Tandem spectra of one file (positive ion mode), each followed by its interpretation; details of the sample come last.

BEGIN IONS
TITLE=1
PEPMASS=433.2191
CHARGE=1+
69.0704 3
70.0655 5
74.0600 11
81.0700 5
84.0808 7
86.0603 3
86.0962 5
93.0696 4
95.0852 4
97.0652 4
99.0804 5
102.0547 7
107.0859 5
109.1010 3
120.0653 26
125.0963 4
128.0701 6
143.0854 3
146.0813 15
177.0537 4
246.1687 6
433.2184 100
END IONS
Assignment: Fragments with one fitting formula: 146.0813 C6H12NO3+, 143.0854 C11H11+, 125.0963 C8H13O+, 120.0653 C4H10NO3+, 109.1010 C8H13+, 107.0859 C8H11+, 102.0547 C4H8NO2+, 99.0804 C6H11O+, 97.0652 C6H9O+, 95.0852 C7H11+, 93.0696 C7H9+, 86.0962 C5H12N+, 86.0603 C4H8NO+, 84.0808 C5H10N+, 81.0700 C6H9+, 74.0600 C3H8NO+, 70.0655 C4H8N+, 69.0704 C5H9+. Possible markers: 86.0962 (leucine or isoleucine immonium), 84.0808 (lysine or pipecolate immonium), 70.0655 (proline immonium). Observed at 3.9 min.

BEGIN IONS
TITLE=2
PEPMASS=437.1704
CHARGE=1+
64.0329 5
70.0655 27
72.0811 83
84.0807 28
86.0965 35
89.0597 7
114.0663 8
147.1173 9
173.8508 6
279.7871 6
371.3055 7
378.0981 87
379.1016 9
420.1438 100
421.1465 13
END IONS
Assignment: Ion formula probably C24H25N2O6+. Observed at 3.5 min.
Peak assignments: m/z 420.1438 C24H22NO6+ loss of NH3 | m/z 378.0981 C21H16NO6+ loss of C3H9N | m/z 147.1173 C11H15+ | m/z 86.0965 C5H12N+ | m/z 84.0807 C5H10N+ | m/z 72.0811 C4H10N+ | m/z 70.0655 C4H8N+

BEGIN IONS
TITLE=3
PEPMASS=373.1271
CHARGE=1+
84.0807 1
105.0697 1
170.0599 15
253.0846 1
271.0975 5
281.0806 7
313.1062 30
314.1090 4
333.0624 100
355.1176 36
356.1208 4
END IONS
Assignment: Ion formula C20H21O7+; adduct and structure open. A better scan would help confirm this. Much of the strong signal is not assigned to this ion. Observed at 3.6 min.

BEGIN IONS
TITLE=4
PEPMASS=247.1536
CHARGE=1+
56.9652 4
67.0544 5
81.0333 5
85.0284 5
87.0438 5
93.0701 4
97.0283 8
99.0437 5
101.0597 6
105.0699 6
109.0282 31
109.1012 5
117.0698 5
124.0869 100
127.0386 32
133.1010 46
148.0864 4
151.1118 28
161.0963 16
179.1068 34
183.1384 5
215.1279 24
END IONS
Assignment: C12H23O5+; most likely C12H22O5 as [M+H]+. No structure assigned. Observed at 4.0 min.
Peak assignments: m/z 215.1279 C11H19O4+ loss of CH4O | m/z 183.1384 C11H19O2+ loss of CH2O2 + H2O | m/z 179.1068 C11H15O2+ loss of CH8O3 | m/z 161.0963 C11H13O+ loss of CH10O4 | m/z 151.1118 C10H15O+ loss of C2H8O4 | m/z 133.1010 C10H13+ | m/z 127.0386 C6H7O3+ | m/z 117.0698 C9H9+ | m/z 109.1012 C8H13+ | m/z 109.0282 C6H5O2+ | m/z 105.0699 C8H9+ | m/z 101.0597 C5H9O2+ | m/z 99.0437 C5H7O2+ | m/z 97.0283 C5H5O2+ | m/z 93.0701 C7H9+ | m/z 87.0438 C4H7O2+ | m/z 85.0284 C4H5O2+ | m/z 81.0333 C5H5O+ | m/z 67.0544 C5H7+

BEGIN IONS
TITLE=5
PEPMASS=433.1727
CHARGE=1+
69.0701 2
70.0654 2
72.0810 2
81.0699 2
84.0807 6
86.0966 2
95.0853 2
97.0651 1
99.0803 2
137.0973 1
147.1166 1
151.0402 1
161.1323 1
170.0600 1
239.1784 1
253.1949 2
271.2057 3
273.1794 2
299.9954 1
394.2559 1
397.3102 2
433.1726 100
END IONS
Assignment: [M+Na]+ of C23H26N2O5; best candidate, uncertain: COc1cc(C=CC(=O)NCCCCNC(=O)C=Cc2ccc(O)cc2)ccc1O. Class: Cinnamic acids and derivatives. This ion alone may not settle the call. Observed at 3.7 min.
Peak assignments: m/z 433.1726 precursor | m/z 253.1949 C19H25+ | m/z 239.1784 C18H23+ | m/z 170.0600 C11H8NO+ | m/z 161.1323 C12H17+ | m/z 151.0402 C9H6NNa+• | m/z 147.1166 C11H15+ | m/z 99.0803 C6H11O+ | m/z 97.0651 C6H9O+ | m/z 95.0853 C7H11+ | m/z 86.0966 C5H12N+ | m/z 84.0807 C5H10N+ | m/z 81.0699 C6H9+ | m/z 72.0810 C4H10N+ | m/z 70.0654 C4H8N+ | m/z 69.0701 C5H9+

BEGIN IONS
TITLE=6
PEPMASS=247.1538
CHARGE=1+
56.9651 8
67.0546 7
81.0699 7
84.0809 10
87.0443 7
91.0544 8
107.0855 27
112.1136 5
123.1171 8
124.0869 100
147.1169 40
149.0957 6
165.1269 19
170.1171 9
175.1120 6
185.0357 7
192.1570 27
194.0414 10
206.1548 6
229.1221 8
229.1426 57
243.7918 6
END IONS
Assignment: C12H23O5+; most likely C12H22O5 as [M+H]+. No structure assigned. Observed at 3.4 min.
Peak assignments: m/z 229.1426 C12H21O4+ loss of H2O | m/z 175.1120 C12H15O+ loss of H8O4 | m/z 165.1269 C11H17O+ loss of CH6O4 | m/z 149.0957 C10H13O+ loss of C2H10O4 | m/z 147.1169 C11H15+ | m/z 123.1171 C9H15+ | m/z 107.0855 C8H11+ | m/z 91.0544 C7H7+ | m/z 87.0443 C4H7O2+ | m/z 81.0699 C6H9+ | m/z 67.0546 C5H7+
Chance of each structure for C12H22O5 [M+H]+: 3-hydroxydodecanedioic acid, O=C(O)CCCCCCCCC(O)CC(=O)O 30% | 5-hydroxydodecanedioic acid, O=C(O)CCCCCCC(O)CCCC(=O)O 6% | 6-hydroxydodecanedioic acid, O=C(O)CCCCCC(O)CCCCC(=O)O 4% | something else 60%

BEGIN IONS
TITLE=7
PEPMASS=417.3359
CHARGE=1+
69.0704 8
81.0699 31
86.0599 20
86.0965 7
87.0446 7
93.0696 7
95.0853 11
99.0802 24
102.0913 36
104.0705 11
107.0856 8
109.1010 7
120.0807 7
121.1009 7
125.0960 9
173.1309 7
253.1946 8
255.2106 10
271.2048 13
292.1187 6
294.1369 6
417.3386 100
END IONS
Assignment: Fragments with one fitting formula: 125.0960 C8H13O+, 121.1009 C9H13+, 120.0807 C8H10N+, 109.1010 C8H13+, 107.0856 C8H11+, 104.0705 C4H10NO2+, 102.0913 C5H12NO+, 99.0802 C6H11O+, 95.0853 C7H11+, 93.0696 C7H9+, 87.0446 C4H7O2+, 86.0965 C5H12N+, 86.0599 C4H8NO+, 81.0699 C6H9+, 69.0704 C5H9+. Possible markers: 120.0807 (phenylalanine immonium), 86.0965 (leucine or isoleucine immonium). Observed at 4.0 min.

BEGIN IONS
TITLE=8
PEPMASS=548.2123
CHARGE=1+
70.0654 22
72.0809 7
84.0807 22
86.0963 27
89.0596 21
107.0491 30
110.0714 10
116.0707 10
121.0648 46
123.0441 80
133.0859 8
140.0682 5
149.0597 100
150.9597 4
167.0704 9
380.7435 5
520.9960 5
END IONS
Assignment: Formula candidates: C27H34NO11+, score 0.80. Under C27H34NO11+: main product ions: 167.0704 C9H11O3+, 149.0597 C9H9O2+, 133.0859 C6H13O3+, 123.0441 C7H7O2+, 121.0648 C8H9O+, 107.0491 C7H7O+, 89.0596 C4H9O2+. Observed at 3.3 min.

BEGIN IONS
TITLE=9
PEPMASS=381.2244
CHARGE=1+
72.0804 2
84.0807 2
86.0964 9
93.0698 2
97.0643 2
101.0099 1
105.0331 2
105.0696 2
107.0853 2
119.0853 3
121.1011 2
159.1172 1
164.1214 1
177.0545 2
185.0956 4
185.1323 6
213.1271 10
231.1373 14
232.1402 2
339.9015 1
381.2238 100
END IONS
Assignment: Fragments with one fitting formula: 159.1172 C12H15+, 121.1011 C9H13+, 119.0853 C9H11+, 107.0853 C8H11+, 105.0696 C8H9+, 93.0698 C7H9+, 86.0964 C5H12N+, 84.0807 C5H10N+, 72.0804 C4H10N+. Possible markers: 86.0964 (leucine or isoleucine immonium). Observed at 4.0 min.

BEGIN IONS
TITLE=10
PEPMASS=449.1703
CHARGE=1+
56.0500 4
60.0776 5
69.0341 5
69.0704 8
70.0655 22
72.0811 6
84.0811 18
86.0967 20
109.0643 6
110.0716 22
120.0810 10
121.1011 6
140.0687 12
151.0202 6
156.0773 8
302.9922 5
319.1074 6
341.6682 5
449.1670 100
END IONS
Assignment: Fragments with one fitting formula: 121.1011 C9H13+, 120.0810 C8H10N+, 86.0967 C5H12N+, 84.0811 C5H10N+, 72.0811 C4H10N+, 70.0655 C4H8N+, 69.0704 C5H9+, 69.0341 C4H5O+, 56.0500 C3H6N+. Possible markers: 120.0810 (phenylalanine immonium), 86.0967 (leucine or isoleucine immonium), 84.0811 (lysine or pipecolate immonium). Observed at 3.6 min.

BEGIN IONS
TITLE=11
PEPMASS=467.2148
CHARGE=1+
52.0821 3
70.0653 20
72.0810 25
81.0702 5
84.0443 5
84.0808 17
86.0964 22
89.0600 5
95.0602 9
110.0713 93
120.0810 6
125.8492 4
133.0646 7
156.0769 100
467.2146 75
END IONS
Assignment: Ion formula C24H32N2NaO6+; adduct and structure open. This ion alone may not settle the call. Observed at 3.4 min.

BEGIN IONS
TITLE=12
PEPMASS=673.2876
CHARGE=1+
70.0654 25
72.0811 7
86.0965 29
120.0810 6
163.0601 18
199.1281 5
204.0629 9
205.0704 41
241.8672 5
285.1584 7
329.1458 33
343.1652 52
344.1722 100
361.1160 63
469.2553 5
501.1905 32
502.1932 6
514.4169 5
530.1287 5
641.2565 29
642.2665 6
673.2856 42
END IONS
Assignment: Fragments with one fitting formula: 120.0810 C8H10N+, 86.0965 C5H12N+, 72.0811 C4H10N+, 70.0654 C4H8N+. Possible markers: 86.0965 (leucine or isoleucine immonium), 70.0654 (proline immonium). Observed at 3.4 min.

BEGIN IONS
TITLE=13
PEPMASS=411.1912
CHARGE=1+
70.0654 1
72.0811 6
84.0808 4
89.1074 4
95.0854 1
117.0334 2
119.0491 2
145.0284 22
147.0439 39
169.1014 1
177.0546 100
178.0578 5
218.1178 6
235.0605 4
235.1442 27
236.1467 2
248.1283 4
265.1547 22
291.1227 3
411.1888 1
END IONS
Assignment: Likely COc1cc(C=CC(=O)NCCCCNC(=O)C=Cc2ccc(O)cc2)ccc1O (C23H26N2O5, [M+H]+). Class: Cinnamic acids and derivatives. Observed at 3.7 min.
Peak assignments: m/z 411.1888 precursor | m/z 265.1547 C14H21N2O3+ | m/z 248.1283 C14H18NO3+ from *CCCCNC(=O)C=Cc1ccc(O)c(OC)c1 | m/z 235.1442 C13H19N2O2+ from *NCCCCNC(=O)C=Cc1ccc(O)cc1 | m/z 235.0605 C12H11O5+ | m/z 218.1178 C13H16NO2+ from *CCCCNC(=O)C=Cc1ccc(O)cc1 | m/z 177.0546 C10H9O3+ feruloyl acylium | m/z 147.0439 C9H7O2+ coumaroyl acylium | m/z 145.0284 C9H5O2+ | m/z 89.1074 C4H13N2+ | m/z 84.0808 C5H10N+ | m/z 72.0811 C4H10N+
Chance of each structure for C23H26N2O5 [M+H]+: COc1cc(C=CC(=O)NCCCCNC(=O)C=Cc2ccc(O)cc2)ccc1O 71% | Coumaroyl feruloylputrescine, COc1cc(C=CC(=O)N(CCCCN)C(=O)C=Cc2ccc(O)cc2)ccc1O 4% | something else 25%

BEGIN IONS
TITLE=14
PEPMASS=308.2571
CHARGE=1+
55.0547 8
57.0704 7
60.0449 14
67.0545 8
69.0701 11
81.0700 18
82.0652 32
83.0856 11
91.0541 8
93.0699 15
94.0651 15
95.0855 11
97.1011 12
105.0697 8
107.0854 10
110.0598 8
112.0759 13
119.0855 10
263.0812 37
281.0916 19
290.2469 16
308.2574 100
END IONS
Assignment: Neutral losses: H2O to 290.2469. Fragments with one fitting formula: 119.0855 C9H11+, 112.0759 C6H10NO+, 110.0598 C6H8NO+, 107.0854 C8H11+, 105.0697 C8H9+, 97.1011 C7H13+, 95.0855 C7H11+, 94.0651 C6H8N+, 93.0699 C7H9+, 91.0541 C7H7+, 83.0856 C6H11+, 82.0652 C5H8N+, 81.0700 C6H9+, 69.0701 C5H9+, 67.0545 C5H7+, 60.0449 C2H6NO+, 57.0704 C4H9+, 55.0547 C4H7+. Possible markers: 91.0541 (benzyl or tropylium). Observed at 3.9 min.

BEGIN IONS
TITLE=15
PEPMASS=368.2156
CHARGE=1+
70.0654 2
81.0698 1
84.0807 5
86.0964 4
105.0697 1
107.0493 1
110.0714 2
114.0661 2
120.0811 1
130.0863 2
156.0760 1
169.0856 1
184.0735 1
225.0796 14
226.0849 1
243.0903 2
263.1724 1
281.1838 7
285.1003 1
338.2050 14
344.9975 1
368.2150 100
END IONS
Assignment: Neutral losses: CH2O to 338.2050. Fragments with one fitting formula: 156.0760 C6H10N3O2+, 130.0863 C6H12NO2+, 120.0811 C8H10N+, 114.0661 C4H8N3O+, 110.0714 C5H8N3+, 107.0493 C7H7O+, 105.0697 C8H9+, 86.0964 C5H12N+, 84.0807 C5H10N+, 81.0698 C6H9+, 70.0654 C4H8N+. Possible markers: 110.0714 (histidine immonium), 84.0807 (lysine or pipecolate immonium), 70.0654 (proline immonium). Observed at 3.2 min.

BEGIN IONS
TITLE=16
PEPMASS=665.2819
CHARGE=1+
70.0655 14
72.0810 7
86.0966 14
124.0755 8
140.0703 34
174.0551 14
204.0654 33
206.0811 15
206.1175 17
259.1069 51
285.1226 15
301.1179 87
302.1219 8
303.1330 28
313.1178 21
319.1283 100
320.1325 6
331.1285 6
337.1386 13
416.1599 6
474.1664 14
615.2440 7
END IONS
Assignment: C34H41N4O10+; most likely C34H40N4O10 as [M+H]+. No structure assigned. Observed at 3.5 min.
Peak assignments: m/z 615.2440 C33H35N4O8+ loss of CH6O2 | m/z 474.1664 C26H24N3O6+ | m/z 416.1599 C24H22N3O4+ | m/z 337.1386 C16H21N2O6+ | m/z 331.1285 C17H19N2O5+ | m/z 319.1283 C16H19N2O5+ | m/z 313.1178 C17H17N2O4+ | m/z 303.1330 C16H19N2O4+ | m/z 301.1179 C16H17N2O4+ | m/z 285.1226 C16H17N2O3+ | m/z 259.1069 C14H15N2O3+ | m/z 206.1175 C12H16NO2+ | m/z 206.0811 C11H12NO3+ | m/z 204.0654 C11H10NO3+ | m/z 174.0551 C10H8NO2+ | m/z 140.0703 C7H10NO2+ | m/z 124.0755 C7H10NO+ | m/z 86.0966 C5H12N+ | m/z 72.0810 C4H10N+ | m/z 70.0655 C4H8N+

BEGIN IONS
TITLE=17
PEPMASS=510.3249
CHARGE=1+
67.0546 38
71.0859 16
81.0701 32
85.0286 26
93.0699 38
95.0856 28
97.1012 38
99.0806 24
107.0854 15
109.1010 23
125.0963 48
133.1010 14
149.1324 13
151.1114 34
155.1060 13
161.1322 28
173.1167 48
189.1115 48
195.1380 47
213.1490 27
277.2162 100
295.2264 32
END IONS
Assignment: C24H48NO10+; most likely C24H44O10 as [M+NH4]+. No structure assigned. Observed at 4.0 min.
Peak assignments: m/z 277.2162 C18H29O2+ | m/z 213.1490 C12H21O3+ | m/z 195.1380 C12H19O2+ | m/z 189.1115 C9H17O4+ | m/z 173.1167 C9H17O3+ | m/z 161.1322 C12H17+ | m/z 155.1060 C9H15O2+ | m/z 151.1114 C10H15O+ | m/z 149.1324 C11H17+ | m/z 133.1010 C10H13+ | m/z 125.0963 C8H13O+ | m/z 109.1010 C8H13+ | m/z 107.0854 C8H11+ | m/z 99.0806 C6H11O+ | m/z 97.1012 C7H13+ | m/z 95.0856 C7H11+ | m/z 93.0699 C7H9+ | m/z 85.0286 C4H5O2+ | m/z 81.0701 C6H9+ | m/z 71.0859 C5H11+ | m/z 67.0546 C5H7+

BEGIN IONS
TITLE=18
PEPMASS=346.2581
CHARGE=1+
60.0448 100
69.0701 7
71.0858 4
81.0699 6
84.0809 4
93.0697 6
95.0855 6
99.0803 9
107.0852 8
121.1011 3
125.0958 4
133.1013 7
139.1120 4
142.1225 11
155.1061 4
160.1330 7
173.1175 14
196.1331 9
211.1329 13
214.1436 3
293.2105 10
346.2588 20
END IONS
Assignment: Ion formula probably C18H36NO5+. A better scan would help confirm this. Observed at 3.6 min.
Peak assignments: m/z 346.2588 precursor | m/z 293.2105 C18H29O3+ loss of 2 H2O + NH3 | m/z 173.1175 C9H17O3+ | m/z 160.1330 C8H18NO2+ | m/z 155.1061 C9H15O2+ | m/z 133.1013 C10H13+ | m/z 125.0958 C8H13O+ | m/z 107.0852 C8H11+ | m/z 99.0803 C6H11O+ | m/z 95.0855 C7H11+ | m/z 93.0697 C7H9+ | m/z 81.0699 C6H9+ | m/z 69.0701 C5H9+

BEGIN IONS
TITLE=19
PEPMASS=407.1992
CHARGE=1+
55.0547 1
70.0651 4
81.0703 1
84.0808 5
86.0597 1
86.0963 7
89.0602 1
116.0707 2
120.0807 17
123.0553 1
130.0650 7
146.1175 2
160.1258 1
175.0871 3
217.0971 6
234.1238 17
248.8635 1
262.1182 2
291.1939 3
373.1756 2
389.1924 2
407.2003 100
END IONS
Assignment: Fragments with one fitting formula: 146.1175 C7H16NO2+, 130.0650 C9H8N+, 123.0553 C6H7N2O+, 120.0807 C8H10N+, 116.0707 C5H10NO2+, 89.0602 C4H9O2+, 86.0963 C5H12N+, 86.0597 C4H8NO+, 84.0808 C5H10N+, 81.0703 C6H9+, 70.0651 C4H8N+, 55.0547 C4H7+. Possible markers: 130.0650 (indole methylene), 120.0807 (phenylalanine immonium), 86.0963 (leucine or isoleucine immonium). Observed at 3.4 min.

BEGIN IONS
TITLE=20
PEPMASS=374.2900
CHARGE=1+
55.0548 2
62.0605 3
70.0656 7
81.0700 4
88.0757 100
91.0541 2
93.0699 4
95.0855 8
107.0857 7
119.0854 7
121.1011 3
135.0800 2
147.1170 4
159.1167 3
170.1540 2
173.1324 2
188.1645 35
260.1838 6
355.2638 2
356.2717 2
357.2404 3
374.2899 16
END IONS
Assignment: C20H40NO5+; most likely C20H39NO5 as [M+H]+. No structure assigned. Observed at 4.0 min.
Peak assignments: m/z 374.2899 precursor | m/z 188.1645 C10H22NO2+ | m/z 147.1170 C11H15+ | m/z 119.0854 C9H11+ | m/z 107.0857 C8H11+ | m/z 95.0855 C7H11+ | m/z 88.0757 C4H10NO+ | m/z 70.0656 C4H8N+

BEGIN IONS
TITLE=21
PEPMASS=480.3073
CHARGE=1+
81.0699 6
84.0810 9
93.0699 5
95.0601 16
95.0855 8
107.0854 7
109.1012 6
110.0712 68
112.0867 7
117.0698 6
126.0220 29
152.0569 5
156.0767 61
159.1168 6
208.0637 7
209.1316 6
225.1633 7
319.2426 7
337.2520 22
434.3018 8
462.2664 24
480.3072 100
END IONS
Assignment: Ion formula probably C23H47NO7P+. This spectrum alone may not be enough to confirm it. Observed at 4.0 min.

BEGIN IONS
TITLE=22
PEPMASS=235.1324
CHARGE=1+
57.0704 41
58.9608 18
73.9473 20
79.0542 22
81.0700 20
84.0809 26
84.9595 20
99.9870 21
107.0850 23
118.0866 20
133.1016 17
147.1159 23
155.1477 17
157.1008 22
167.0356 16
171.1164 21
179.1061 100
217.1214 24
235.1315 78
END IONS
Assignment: Neutral losses: H2O to 217.1214, CH2O2 + H2O to 171.1164. Fragments with one fitting formula: 171.1164 C13H15+, 157.1008 C12H13+, 133.1016 C10H13+, 107.0850 C8H11+, 84.0809 C5H10N+, 81.0700 C6H9+, 79.0542 C6H7+, 57.0704 C4H9+. Possible markers: 84.0809 (lysine or pipecolate immonium). Observed at 3.9 min.

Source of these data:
Organism: Mus musculus
Mass spectrometer: Q Exactive
Preparation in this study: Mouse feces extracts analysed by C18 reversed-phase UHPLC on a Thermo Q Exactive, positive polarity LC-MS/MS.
Sample metadata: medium: normal chow diet; material: feces; genotype: ob/ob leptin-deficient
Title: SEED - Fpr1
